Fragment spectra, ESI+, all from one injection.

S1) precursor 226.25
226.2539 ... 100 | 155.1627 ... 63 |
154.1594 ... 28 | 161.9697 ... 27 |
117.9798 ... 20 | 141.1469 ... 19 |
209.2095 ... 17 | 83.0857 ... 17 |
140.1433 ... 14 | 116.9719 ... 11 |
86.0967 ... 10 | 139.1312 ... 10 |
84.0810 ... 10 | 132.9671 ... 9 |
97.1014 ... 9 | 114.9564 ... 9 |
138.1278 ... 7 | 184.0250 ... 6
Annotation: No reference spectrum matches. Formula: undetermined. RT 580 s.

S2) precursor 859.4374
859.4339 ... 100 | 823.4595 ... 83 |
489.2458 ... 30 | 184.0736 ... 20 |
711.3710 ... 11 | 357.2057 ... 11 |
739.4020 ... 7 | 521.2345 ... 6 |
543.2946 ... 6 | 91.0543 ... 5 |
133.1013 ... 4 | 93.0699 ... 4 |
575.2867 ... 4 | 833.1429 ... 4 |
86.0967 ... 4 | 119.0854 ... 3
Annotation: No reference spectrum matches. Formula: undetermined. Small ions: 91.0543 C7H7+. RT 649 s.

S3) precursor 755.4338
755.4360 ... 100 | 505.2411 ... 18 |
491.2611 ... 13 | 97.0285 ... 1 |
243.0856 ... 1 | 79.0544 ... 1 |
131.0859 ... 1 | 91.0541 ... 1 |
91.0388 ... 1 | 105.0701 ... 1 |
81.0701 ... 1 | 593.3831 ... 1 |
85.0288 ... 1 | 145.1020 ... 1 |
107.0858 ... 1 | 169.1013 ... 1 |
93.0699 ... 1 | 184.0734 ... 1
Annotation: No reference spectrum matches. Formula: undetermined. Small ions: 131.0859 C10H11+, 105.0701 C8H9+, 97.0285 C5H5O2+, 91.0541 C7H7+, 91.0388 C3H7O3+, 85.0288 C4H5O2+, 81.0701 C6H9+, 79.0544 C6H7+. RT 650 s.

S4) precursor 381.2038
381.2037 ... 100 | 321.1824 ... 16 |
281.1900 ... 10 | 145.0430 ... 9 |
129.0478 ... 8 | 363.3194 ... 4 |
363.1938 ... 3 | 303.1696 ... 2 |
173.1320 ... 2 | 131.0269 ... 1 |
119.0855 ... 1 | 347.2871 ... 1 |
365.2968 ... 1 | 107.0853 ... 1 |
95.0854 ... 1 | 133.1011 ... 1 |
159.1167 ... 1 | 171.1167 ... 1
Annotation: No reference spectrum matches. Formula: undetermined. Small ions: 171.1167 C13H15+, 159.1167 C12H15+, 119.0855 C9H11+, 107.0853 C8H11+, 95.0854 C7H11+. RT 607 s.

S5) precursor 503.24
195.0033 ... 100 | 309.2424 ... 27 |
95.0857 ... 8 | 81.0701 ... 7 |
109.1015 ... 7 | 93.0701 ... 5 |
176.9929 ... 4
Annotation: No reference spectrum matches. Formula: undetermined. Small ions: 109.1015 C8H13+, 95.0857 C7H11+, 93.0701 C7H9+, 81.0701 C6H9+. RT 572 s.

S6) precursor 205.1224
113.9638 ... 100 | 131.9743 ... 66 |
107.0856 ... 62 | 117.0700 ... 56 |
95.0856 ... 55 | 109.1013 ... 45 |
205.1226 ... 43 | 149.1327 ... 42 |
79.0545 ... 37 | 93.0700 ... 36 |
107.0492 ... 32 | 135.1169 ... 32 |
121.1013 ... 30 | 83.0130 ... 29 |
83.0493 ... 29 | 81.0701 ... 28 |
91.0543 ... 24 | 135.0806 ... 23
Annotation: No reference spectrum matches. Formula: undetermined. Small ions: 149.1327 C11H17+, 135.1169 C10H15+, 135.0806 C9H11O+, 121.1013 C9H13+, 117.0700 C9H9+, 109.1013 C8H13+, 107.0856 C8H11+, 107.0492 C7H7O+, 95.0856 C7H11+, 93.0700 C7H9+, 91.0543 C7H7+, 83.0493 C5H7O+, 83.0130 C4H3O2+, 81.0701 C6H9+, 79.0545 C6H7+. Often a marker: 91.0543 (benzyl or tropylium); isomers are possible. RT 599 s.

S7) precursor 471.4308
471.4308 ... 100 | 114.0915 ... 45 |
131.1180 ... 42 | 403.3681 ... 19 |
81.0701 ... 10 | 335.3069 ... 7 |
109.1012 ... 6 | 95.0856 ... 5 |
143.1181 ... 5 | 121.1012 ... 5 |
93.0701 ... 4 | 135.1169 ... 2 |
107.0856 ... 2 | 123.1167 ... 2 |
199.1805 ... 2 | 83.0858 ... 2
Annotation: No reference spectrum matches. Formula: undetermined. Small ions: 143.1181 C7H15N2O+, 135.1169 C10H15+, 131.1180 C6H15N2O+, 121.1012 C9H13+, 114.0915 C6H12NO+, 109.1012 C8H13+, 107.0856 C8H11+, 95.0856 C7H11+, 93.0701 C7H9+, 81.0701 C6H9+. RT 634 s.

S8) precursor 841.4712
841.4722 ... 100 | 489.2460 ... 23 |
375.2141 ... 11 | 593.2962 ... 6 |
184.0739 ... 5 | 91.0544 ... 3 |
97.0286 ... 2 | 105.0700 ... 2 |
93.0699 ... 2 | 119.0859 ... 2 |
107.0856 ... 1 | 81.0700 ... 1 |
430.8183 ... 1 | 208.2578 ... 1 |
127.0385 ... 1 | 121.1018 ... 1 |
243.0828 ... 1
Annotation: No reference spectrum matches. Formula: undetermined. Small ions: 121.1018 C9H13+, 119.0859 C9H11+, 107.0856 C8H11+, 105.0700 C8H9+, 97.0286 C5H5O2+, 93.0699 C7H9+, 91.0544 C7H7+, 81.0700 C6H9+. RT 617 s.

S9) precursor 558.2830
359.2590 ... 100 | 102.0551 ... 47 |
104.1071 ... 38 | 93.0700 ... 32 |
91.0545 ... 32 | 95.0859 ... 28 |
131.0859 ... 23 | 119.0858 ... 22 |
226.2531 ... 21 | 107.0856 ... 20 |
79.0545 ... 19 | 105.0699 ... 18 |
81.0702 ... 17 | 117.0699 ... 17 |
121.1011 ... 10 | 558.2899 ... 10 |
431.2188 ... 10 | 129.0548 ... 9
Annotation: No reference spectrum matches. Formula: undetermined. Small ions: 131.0859 C10H11+, 129.0548 C6H9O3+, 121.1011 C9H13+, 119.0858 C9H11+, 117.0699 C9H9+, 107.0856 C8H11+, 105.0699 C8H9+, 104.1071 C5H14NO+, 102.0551 C4H8NO2+, 95.0859 C7H11+, 93.0700 C7H9+, 91.0545 C7H7+, 81.0702 C6H9+, 79.0545 C6H7+. Often a marker: 104.1071 (choline), 91.0545 (benzyl or tropylium); isomers are possible. RT 579 s.

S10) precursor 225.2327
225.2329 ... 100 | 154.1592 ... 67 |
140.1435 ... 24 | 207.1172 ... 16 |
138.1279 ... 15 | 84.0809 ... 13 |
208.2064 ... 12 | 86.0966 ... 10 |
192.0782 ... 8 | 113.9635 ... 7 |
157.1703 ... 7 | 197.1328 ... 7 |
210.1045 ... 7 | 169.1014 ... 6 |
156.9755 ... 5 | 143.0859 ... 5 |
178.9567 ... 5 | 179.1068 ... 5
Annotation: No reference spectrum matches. Formula: undetermined. Small ions: 157.1703 C9H21N2+, 154.1592 C10H20N+, 140.1435 C9H18N+, 138.1279 C9H16N+, 86.0966 C5H12N+, 84.0809 C5H10N+. Often a marker: 84.0809 (lysine or pipecolate immonium); isomers are possible. RT 604 s.

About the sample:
Source given for the study: environmental samples
Instrument: Q Exactive
Study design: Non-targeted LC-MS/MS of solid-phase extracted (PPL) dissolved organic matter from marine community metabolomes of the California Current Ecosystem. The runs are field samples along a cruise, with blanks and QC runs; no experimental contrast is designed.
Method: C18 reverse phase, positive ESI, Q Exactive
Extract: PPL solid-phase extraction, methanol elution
Material: seawater dissolved organic matter
Title: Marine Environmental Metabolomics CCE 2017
